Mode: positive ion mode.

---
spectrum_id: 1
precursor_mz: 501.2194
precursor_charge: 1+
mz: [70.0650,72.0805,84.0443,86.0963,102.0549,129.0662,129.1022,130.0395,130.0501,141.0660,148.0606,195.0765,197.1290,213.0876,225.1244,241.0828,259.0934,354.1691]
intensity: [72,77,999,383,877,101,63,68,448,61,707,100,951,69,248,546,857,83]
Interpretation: Ion C21H33N4O10+, likely [M+H]+ of C21H32N4O10; structure open. It comes off at 3.2 min.
Chance of each structure for C21H32N4O10 [M+H]+: CC(C)CC(NC(=O)C1CCC(=O)N1)C(=O)NC(CCC(=O)O)C(=O)NC(CCC(=O)O)C(=O)O (in silico) 13%; CCC(C)C(NC(=O)C1CCC(=O)N1)C(=O)NC(CCC(=O)O)C(=O)NC(CCC(=O)O)C(=O)O (in silico) 5%; something else 82%
Peak assignments: 70.0650: C4H8N+; 72.0805: C4H10N+; 84.0443: C4H6NO+; 86.0963: C5H12N+; 102.0549: C4H8NO2+; 129.0662: C5H9N2O2+; 129.1022: C6H13N2O+; 130.0395: C7H4N3+; 130.0501: C5H8NO3+; 141.0660: C6H9N2O2+; 148.0606: C5H10NO4+; 195.0765: C9H11N2O3+; 197.1290: C10H17N2O2+; 213.0876: C9H13N2O4+

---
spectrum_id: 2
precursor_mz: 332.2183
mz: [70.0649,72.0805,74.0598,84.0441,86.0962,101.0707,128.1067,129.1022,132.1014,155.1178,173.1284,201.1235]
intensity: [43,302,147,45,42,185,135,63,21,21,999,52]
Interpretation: Ion C15H30N3O5+, likely [M+H]+ of C15H29N3O5; structure open. It comes off at 3.2 min.
Chance of each structure for C15H29N3O5 [M+H]+: Thr-Val-Leu, CC(C)CC(NC(=O)C(NC(=O)C(N)C(C)O)C(C)C)C(=O)O 20%; Thr-Val-Ile, CCC(C)C(NC(=O)C(NC(=O)C(N)C(C)O)C(C)C)C(=O)O 14%; something else 66%
Peak assignments: 70.0649: C4H8N+; 72.0805: C4H10N+; 74.0598: C3H8NO+; 84.0441: C4H6NO+; 86.0962: C5H12N+; 101.0707: C4H9N2O+; 128.1067: C7H14NO+; 129.1022: C6H13N2O+; 173.1284: C8H17N2O2+; 201.1235: C9H17N2O3+

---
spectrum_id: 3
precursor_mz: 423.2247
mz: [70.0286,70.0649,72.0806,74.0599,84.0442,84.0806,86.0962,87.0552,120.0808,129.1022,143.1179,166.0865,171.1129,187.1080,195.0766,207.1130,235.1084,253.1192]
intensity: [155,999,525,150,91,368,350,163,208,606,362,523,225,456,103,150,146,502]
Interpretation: Ion C20H31N4O6+, likely [M+H]+ of C20H30N4O6; structure open. It comes off at 3.2 min.
Peak assignments: 70.0286: C3H4NO+; 70.0649: C4H8N+; 72.0806: C4H10N+; 74.0599: C3H8NO+; 84.0442: C4H6NO+; 84.0806: C5H10N+; 86.0962: C5H12N+; 87.0552: C3H7N2O+; 120.0808: C8H10N+; 129.1022: C6H13N2O+; 143.1179: C7H15N2O+; 166.0865: C9H12NO2+; 171.1129: C8H15N2O2+; 187.1080: C8H15N2O3+; 195.0766: C9H11N2O3+; 207.1130: C11H15N2O2+; 235.1084: C12H15N2O3+

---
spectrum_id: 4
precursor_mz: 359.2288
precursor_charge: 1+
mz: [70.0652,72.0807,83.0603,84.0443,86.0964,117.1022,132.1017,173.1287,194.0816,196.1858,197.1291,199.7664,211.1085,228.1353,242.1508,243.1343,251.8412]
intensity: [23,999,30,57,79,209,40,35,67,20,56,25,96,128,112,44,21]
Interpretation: Tentatively Val-Gln-Ile, CCC(C)C(NC(=O)C(CCC(N)=O)NC(=O)C(N)C(C)C)C(=O)O or a related isomer (C16H30N4O5, [M+H]+). It comes off at 3.3 min.
Chance of each structure for C16H30N4O5 [M+H]+: Val-Gln-Ile, CCC(C)C(NC(=O)C(CCC(N)=O)NC(=O)C(N)C(C)C)C(=O)O 15%; Val-Gln-Leu, CC(C)CC(NC(=O)C(CCC(N)=O)NC(=O)C(N)C(C)C)C(=O)O 13%; something else 72%
Peak assignments: 72.0807: C4H10N+; 84.0443: C4H6NO+; 86.0964: C5H12N+; 117.1022: C5H13N2O+; 132.1017: C6H14NO2+; 194.0816: C10H12NO3+; 197.1291: C10H17N2O2+; 211.1085: C10H15N2O3+; 243.1343: C11H19N2O4+

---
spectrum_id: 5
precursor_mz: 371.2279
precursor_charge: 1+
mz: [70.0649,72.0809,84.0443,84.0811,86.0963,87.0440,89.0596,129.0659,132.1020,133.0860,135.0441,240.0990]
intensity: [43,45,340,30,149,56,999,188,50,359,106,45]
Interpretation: Fragments with one fitting formula: 133.0860 C6H13O3+, 129.0659 C5H9N2O2+, 89.0596 C4H9O2+, 87.0440 C4H7O2+, 86.0963 C5H12N+, 84.0443 C4H6NO+. Commonly read as 133.0860 (polyethylene glycol unit), 89.0596 (polyethylene glycol unit), 84.0443 (glutamate or glutamine fragment), though other structures fit. It comes off at 3.3 min.

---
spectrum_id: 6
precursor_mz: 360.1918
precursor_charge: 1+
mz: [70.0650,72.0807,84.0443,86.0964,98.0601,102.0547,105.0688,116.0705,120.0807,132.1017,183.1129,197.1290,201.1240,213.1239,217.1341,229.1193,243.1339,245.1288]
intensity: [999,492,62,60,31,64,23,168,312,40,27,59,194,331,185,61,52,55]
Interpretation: Tentatively Pro-Phe-Pro, O=C(NC(Cc1ccccc1)C(=O)N1CCCC1C(=O)O)C1CCCN1 or a related isomer (C19H25N3O4, [M+H]+). This scan alone may not settle the call. It comes off at 3.4 min.
Chance of each structure for C19H25N3O4 [M+H]+: Pro-Phe-Pro, O=C(NC(Cc1ccccc1)C(=O)N1CCCC1C(=O)O)C1CCCN1 63%; Phe-Pro-Pro, NC(Cc1ccccc1)C(=O)N1CCCC1C(=O)N1CCCC1C(=O)O 4%; something else 33%
Peak assignments: 70.0650: C4H8N+; 72.0807: C4H10N+; 84.0443: C4H6NO+; 86.0964: C5H12N+; 102.0547: C4H8NO2+; 116.0705: C5H10NO2+; 120.0807: C8H10N+; 132.1017: C6H14NO2+; 197.1290: C10H17N2O2+; 201.1240: C9H17N2O3+; 213.1239: C10H17N2O3+; 217.1341: C13H17N2O+; 243.1339: C11H19N2O4+; 245.1288: C14H17N2O2+

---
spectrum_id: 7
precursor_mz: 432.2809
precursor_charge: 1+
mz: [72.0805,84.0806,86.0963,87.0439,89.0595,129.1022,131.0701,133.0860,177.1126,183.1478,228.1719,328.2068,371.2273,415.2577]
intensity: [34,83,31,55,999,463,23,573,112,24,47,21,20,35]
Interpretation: [M+NH4]+ of C18H38O10, probably Nonaethylene glycol, OCCOCCOCCOCCOCCOCCOCCOCCOCCO. It comes off at 3.5 min.
Chance of each structure for C18H38O10 [M+NH4]+: Nonaethylene glycol, OCCOCCOCCOCCOCCOCCOCCOCCOCCO 84%; something else 16%
Peak assignments: 87.0439: C4H7O2+; 89.0595: C4H9O2+; 133.0860: C6H13O3+; 177.1126: C8H17O4+

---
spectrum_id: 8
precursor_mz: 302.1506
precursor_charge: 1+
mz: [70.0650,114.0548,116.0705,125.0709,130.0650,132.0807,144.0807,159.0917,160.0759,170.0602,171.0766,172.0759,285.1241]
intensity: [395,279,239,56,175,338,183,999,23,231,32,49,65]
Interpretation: [M+H]+ of C16H19N3O3; probably trp-pro, NC(Cc1c[nH]c2ccccc12)C(=O)N1CCCC1C(=O)O or a near isomer. It comes off at 3.6 min.
Chance of each structure for C16H19N3O3 [M+H]+: trp-pro, NC(Cc1c[nH]c2ccccc12)C(=O)N1CCCC1C(=O)O 83%; something else 17%
Peak assignments: 70.0650: C4H8N+; 114.0548: C5H8NO2+; 116.0705: C5H10NO2+; 125.0709: C6H9N2O+; 130.0650: C9H8N+; 132.0807: C9H10N+; 144.0807: C10H10N+; 159.0917: C10H11N2+; 170.0602: C11H8NO+; 172.0759: C11H10NO+; 285.1241: C16H17N2O3+ (loss of NH3)

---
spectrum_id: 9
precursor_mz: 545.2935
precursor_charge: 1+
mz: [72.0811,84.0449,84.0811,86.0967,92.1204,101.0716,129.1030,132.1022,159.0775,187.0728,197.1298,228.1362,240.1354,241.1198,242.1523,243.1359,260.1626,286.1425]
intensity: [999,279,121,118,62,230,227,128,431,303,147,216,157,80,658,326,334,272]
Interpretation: Tentative composition C23H41N6O9+. It comes off at 3.6 min.
Peak assignments: 72.0811: C4H10N+; 84.0449: C4H6NO+; 84.0811: C5H10N+; 86.0967: C5H12N+; 101.0716: C4H9N2O+; 129.1030: C6H13N2O+; 132.1022: C6H14NO2+; 187.0728: C8H7N6+; 240.1354: C13H20O4+•; 241.1198: C12H13N6+; 242.1523: C14H18N4+•; 243.1359: C12H15N6+

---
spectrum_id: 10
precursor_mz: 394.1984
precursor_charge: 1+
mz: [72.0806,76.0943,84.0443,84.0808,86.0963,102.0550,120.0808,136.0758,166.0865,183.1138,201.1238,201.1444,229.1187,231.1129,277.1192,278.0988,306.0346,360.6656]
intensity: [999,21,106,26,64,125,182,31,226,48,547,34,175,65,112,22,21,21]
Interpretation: [M+H]+ of C19H27N3O6; probably Val-Glu-Phe, CC(C)C(N)C(=O)NC(CCC(=O)O)C(=O)NC(Cc1ccccc1)C(=O)O or a near isomer. It comes off at 3.6 min.
Chance of each structure for C19H27N3O6 [M+H]+: Val-Glu-Phe, CC(C)C(N)C(=O)NC(CCC(=O)O)C(=O)NC(Cc1ccccc1)C(=O)O 70%; something else 30%
Peak assignments: 72.0806: C4H10N+; 84.0443: C4H6NO+; 86.0963: C5H12N+; 102.0550: C4H8NO2+; 120.0808: C8H10N+; 166.0865: C9H12NO2+; 201.1238: C9H17N2O3+; 229.1187: C10H17N2O4+; 231.1129: C13H15N2O2+; 277.1192: C14H17N2O4+

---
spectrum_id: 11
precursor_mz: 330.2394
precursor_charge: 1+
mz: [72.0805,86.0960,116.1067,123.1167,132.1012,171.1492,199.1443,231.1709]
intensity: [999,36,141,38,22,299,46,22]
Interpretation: Ion C16H32N3O4+, likely [M+H]+ of C16H31N3O4; structure open. It comes off at 3.7 min.
Chance of each structure for C16H31N3O4 [M+H]+: Val-Val-Leu, CC(C)CC(NC(=O)C(NC(=O)C(N)C(C)C)C(C)C)C(=O)O 29%; Val-Val-Ile, CCC(C)C(NC(=O)C(NC(=O)C(N)C(C)C)C(C)C)C(=O)O 18%; something else 53%
Peak assignments: 72.0805: C4H10N+; 116.1067: C6H14NO+; 171.1492: C9H19N2O+; 199.1443: C10H19N2O2+

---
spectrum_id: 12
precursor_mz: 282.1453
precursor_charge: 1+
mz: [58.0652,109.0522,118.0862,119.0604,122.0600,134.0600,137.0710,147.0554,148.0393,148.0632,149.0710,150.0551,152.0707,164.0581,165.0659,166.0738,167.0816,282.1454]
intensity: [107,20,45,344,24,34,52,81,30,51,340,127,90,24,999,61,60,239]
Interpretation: Tentative composition C13H20N3O4+. It comes off at 3.7 min.
Peak assignments: 58.0652: C3H8N+; 118.0862: C5H12NO2+; 119.0604: C7H7N2+; 137.0710: C7H9N2O+; 147.0554: C8H7N2O+; 149.0710: C8H9N2O+; 150.0551: C8H8NO2+; 152.0707: C8H10NO2+; 165.0659: C8H9N2O2+; 167.0816: C8H11N2O2+; 282.1454: C13H20N3O4+ precursor

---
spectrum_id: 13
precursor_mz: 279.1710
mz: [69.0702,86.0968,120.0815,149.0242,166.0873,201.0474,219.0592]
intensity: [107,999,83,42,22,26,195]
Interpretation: Ion C15H23N2O3+, likely [M+H]+ of C15H22N2O3; structure open. Class: Carboxylic acids and derivatives. This scan alone may not settle the call. It comes off at 3.7 min.
Chance of each structure for C15H22N2O3 [M+H]+: H-Ile-Phe, CCC(C)C(N)C(=O)NC(Cc1ccccc1)C(=O)O 19%; H-Leu-Phe-OH, CC(C)CC(N)C(=O)NC(Cc1ccccc1)C(=O)O 5%; something else 76%
Peak assignments: 69.0702: C5H9+; 86.0968: C5H12N+; 120.0815: C8H10N+; 149.0242: C8H5O3+

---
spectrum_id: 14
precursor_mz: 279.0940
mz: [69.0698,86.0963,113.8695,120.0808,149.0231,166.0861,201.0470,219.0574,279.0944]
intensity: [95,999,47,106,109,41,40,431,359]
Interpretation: Fragments with one fitting formula: 120.0808 C8H10N+, 86.0963 C5H12N+, 69.0698 C5H9+. Commonly read as 86.0963 (leucine or isoleucine immonium), though other structures fit. It comes off at 3.8 min.

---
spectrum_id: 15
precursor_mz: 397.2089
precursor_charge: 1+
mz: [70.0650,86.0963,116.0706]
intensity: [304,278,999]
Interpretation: Ion C18H29N4O6+, likely [M+H]+ of C18H28N4O6; structure open. Class: Polypeptides. It comes off at 3.8 min.
Chance of each structure for C18H28N4O6 [M+H]+: CC(C)CC(NC(=O)CNC(=O)C1CCC(=O)N1)C(=O)N1CCCC1C(=O)O (in silico) 14%; CCC(C)C(NC(=O)CNC(=O)C1CCC(=O)N1)C(=O)N1CCCC1C(=O)O (in silico) 6%; something else 80%
Peak assignments: 70.0650: C4H8N+; 86.0963: C5H12N+; 116.0706: C5H10NO2+

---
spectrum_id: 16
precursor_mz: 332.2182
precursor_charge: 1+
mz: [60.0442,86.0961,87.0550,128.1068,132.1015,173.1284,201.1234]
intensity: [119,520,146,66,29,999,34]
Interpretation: Tentatively Ser-Ile-Leu, CCC(C)C(NC(=O)C(N)CO)C(=O)NC(CC(C)C)C(=O)O or a related isomer (C15H29N3O5, [M+H]+). It comes off at 4.0 min.
Chance of each structure for C15H29N3O5 [M+H]+: Ser-Ile-Ile, CCC(C)C(NC(=O)C(NC(=O)C(N)CO)C(C)CC)C(=O)O 16%; Ser-Ile-Leu, CCC(C)C(NC(=O)C(N)CO)C(=O)NC(CC(C)C)C(=O)O 10%; Ser-Leu-Leu, CC(C)CC(NC(=O)C(CC(C)C)NC(=O)C(N)CO)C(=O)O 4%; Ser-Leu-Ile, CCC(C)C(NC(=O)C(CC(C)C)NC(=O)C(N)CO)C(=O)O 4%; something else 66%
Peak assignments: 60.0442: C2H6NO+; 86.0961: C5H12N+; 87.0550: C3H7N2O+; 128.1068: C7H14NO+; 173.1284: C8H17N2O2+

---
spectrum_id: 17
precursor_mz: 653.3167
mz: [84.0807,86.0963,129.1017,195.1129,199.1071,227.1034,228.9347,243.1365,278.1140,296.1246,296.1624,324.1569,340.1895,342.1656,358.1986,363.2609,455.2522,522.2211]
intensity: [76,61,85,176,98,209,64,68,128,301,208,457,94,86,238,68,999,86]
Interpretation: Ion C29H45N6O11+, likely [M+H]+ of C29H44N6O11; structure open. It comes off at 4.0 min.
Peak assignments: 84.0807: C5H10N+; 86.0963: C5H12N+; 129.1017: C6H13N2O+; 195.1129: C10H15N2O2+; 199.1071: C9H15N2O3+; 278.1140: C13H16N3O4+; 296.1246: C13H18N3O5+; 342.1656: C15H24N3O6+; 363.2609: C16H35N4O5+

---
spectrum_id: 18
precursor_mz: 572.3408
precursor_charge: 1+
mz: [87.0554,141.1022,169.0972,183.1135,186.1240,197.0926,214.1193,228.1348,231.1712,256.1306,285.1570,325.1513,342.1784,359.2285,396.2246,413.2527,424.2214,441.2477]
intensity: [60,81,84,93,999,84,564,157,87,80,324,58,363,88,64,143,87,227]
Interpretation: Tentative composition C25H46N7O8+. It comes off at 4.0 min.
Peak assignments: 87.0554: C3H7N2O+; 141.1022: C7H13N2O+; 169.0972: C8H13N2O2+; 183.1135: C9H15N2O2+; 186.1240: C8H16N3O2+; 197.0926: C9H13N2O3+; 214.1193: C9H16N3O3+; 228.1348: C10H18N3O3+; 256.1306: C12H14N7+; 285.1570: C14H23NO5+•; 325.1513: C14H21N4O5+; 342.1784: C16H26N2O6+•; 359.2285: C16H31N4O5+; 396.2246: C18H30N5O5+

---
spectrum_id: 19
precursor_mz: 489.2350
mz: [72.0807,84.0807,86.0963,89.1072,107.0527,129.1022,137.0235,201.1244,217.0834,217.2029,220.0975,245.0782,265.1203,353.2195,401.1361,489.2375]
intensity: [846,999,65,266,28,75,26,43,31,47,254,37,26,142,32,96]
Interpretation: [M+H]+ of C24H32N4O7, probably Cepaciachelin, NCCCCNC(=O)C(CCCCNC(=O)c1cccc(O)c1O)NC(=O)c1cccc(O)c1O. It comes off at 4.1 min.
Chance of each structure for C24H32N4O7 [M+H]+: Cepaciachelin, NCCCCNC(=O)C(CCCCNC(=O)c1cccc(O)c1O)NC(=O)c1cccc(O)c1O 73%; something else 27%
Peak assignments: 72.0807: C4H10N+; 84.0807: C5H10N+; 86.0963: C5H12N+; 89.1072: C4H13N2+; 129.1022: C6H13N2O+; 217.2029: C10H25N4O+; 220.0975: C12H14NO3+; 489.2375: C24H33N4O7+ precursor

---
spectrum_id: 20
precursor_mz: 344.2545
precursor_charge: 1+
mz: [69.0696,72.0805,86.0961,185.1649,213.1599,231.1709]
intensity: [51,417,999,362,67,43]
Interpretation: Tentatively Val-Leu-Ile, CCC(C)C(NC(=O)C(CC(C)C)NC(=O)C(N)C(C)C)C(=O)O or a related isomer (C17H33N3O4, [M+H]+). Class: Polypeptides. It comes off at 4.2 min.
Chance of each structure for C17H33N3O4 [M+H]+: Val-Ile-Ile, CCC(C)C(NC(=O)C(NC(=O)C(N)C(C)C)C(C)CC)C(=O)O 6%; Val-Ile-Leu, CCC(C)C(NC(=O)C(N)C(C)C)C(=O)NC(CC(C)C)C(=O)O 4%; Val-Leu-Ile, CCC(C)C(NC(=O)C(CC(C)C)NC(=O)C(N)C(C)C)C(=O)O 3%; something else 87%
Peak assignments: 69.0696: C5H9+; 72.0805: C4H10N+; 86.0961: C5H12N+; 185.1649: C10H21N2O+; 213.1599: C11H21N2O2+; 231.1709: C11H23N2O3+

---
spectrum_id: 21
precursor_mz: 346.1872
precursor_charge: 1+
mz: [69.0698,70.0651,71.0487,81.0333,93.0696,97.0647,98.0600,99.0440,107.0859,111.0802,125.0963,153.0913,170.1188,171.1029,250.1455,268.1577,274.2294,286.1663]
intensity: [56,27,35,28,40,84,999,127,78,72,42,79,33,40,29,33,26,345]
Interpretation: Ion C16H28NO7+, likely [M+H]+ of C16H27NO7; structure open. It comes off at 4.2 min.
Peak assignments: 69.0698: C5H9+; 97.0647: C6H9O+; 98.0600: C5H8NO+; 99.0440: C5H7O2+; 107.0859: C8H11+; 111.0802: C7H11O+; 125.0963: C8H13O+; 153.0913: C9H13O2+

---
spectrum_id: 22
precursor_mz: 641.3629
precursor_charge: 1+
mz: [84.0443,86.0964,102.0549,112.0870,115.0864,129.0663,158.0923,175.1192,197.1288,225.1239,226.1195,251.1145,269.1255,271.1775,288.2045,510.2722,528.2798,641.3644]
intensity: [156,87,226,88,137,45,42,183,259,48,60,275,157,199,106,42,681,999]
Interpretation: Fragments with one fitting formula: 158.0923 C6H12N3O2+, 129.0663 C5H9N2O2+, 115.0864 C5H11N2O+, 112.0870 C5H10N3+, 102.0549 C4H8NO2+, 86.0964 C5H12N+, 84.0443 C4H6NO+. Commonly read as 84.0443 (glutamate or glutamine fragment), though other structures fit. It comes off at 4.2 min.

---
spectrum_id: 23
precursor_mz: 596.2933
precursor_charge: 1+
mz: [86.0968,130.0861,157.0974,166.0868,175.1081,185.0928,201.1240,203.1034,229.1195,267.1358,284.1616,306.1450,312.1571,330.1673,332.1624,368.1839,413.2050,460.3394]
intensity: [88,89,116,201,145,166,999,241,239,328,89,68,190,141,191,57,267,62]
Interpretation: Ion C27H42N5O10+, likely [M+H]+ of C27H41N5O10; structure open. It comes off at 4.3 min.
Chance of each structure for C27H41N5O10 [M+H]+: CC(C)C(NC(=O)C(N)CCC(=O)O)C(=O)NC(C(=O)NC(C(=O)NC(Cc1ccccc1)C(=O)O)C(C)O)C(C)O (in silico) 19%; something else 81%
Peak assignments: 86.0968: C5H12N+; 130.0861: C6H12NO2+; 157.0974: C7H13N2O2+; 166.0868: C9H12NO2+; 175.1081: C7H15N2O3+; 185.0928: C8H13N2O3+; 201.1240: C9H17N2O3+; 203.1034: C8H15N2O4+; 267.1358: C16H17N3O+•; 306.1450: C15H20N3O4+; 332.1624: C19H24O5+•

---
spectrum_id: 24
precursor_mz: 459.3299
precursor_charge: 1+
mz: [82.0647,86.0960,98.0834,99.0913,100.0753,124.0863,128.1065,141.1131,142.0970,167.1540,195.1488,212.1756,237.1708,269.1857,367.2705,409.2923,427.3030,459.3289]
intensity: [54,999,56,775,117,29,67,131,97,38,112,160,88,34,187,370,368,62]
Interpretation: Tentative formulas, best first: C21H43N6O5+, score 0.18. Losses from the precursor: CH4O to 427.3030. Fragments with one fitting formula: 142.0970 C6H12N3O+, 141.1131 C6H13N4+, 100.0753 C5H10NO+, 99.0913 C5H11N2+, 86.0960 C5H12N+, 82.0647 C5H8N+. Commonly read as 86.0960 (leucine or isoleucine immonium), though other structures fit. It comes off at 4.3 min.

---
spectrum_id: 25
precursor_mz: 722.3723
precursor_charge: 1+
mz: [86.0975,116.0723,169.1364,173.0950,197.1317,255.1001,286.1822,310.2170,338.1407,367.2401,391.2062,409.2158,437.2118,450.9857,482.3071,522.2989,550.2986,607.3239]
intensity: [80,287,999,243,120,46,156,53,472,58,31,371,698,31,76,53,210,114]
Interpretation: Ion C33H52N7O11+, likely [M+H]+ of C33H51N7O11; structure open. Class: Polypeptides. This scan alone may not settle the call. It comes off at 4.3 min.
Peak assignments: 197.1317: C15H17+; 286.1822: C7H24N7O5+; 310.2170: C21H28NO+

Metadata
Organism: Burkholderia
Mass spectrometer: Orbitrap ID-X
Extract: methanol pellet extraction
Method: Orbitrap ID-X LC-MS/MS
Study: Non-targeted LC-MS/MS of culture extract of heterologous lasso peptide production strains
